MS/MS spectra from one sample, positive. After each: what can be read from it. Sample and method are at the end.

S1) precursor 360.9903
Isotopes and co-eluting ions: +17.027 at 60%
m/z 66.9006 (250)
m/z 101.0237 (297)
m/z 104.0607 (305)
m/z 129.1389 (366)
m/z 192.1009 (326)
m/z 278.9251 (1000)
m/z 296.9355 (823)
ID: Likely inorganic or metal-containing ion. This scan alone may not settle the call. Eluted at 3309 s. CE 30.

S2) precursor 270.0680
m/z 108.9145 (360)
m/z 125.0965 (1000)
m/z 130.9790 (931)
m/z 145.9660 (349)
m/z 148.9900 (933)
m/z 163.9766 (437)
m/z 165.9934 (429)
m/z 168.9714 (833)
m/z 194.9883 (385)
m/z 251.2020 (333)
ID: Unassigned. Eluted at 3309 s. CE 30.

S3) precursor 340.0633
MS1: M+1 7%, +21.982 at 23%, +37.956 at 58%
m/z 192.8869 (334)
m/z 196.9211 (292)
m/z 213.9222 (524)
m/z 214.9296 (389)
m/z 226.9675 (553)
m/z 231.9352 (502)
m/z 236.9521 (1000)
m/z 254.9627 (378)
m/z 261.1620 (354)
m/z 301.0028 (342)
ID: Likely inorganic or metal-containing ion. Eluted at 3313 s. CE 30.

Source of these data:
Organism listed for the study: Reticulitermes speratus
Instrument: Q Exactive
Sample: isolate: WMC_MT552; organism: Reticulitermes speratus; tissue: Worker midgut content
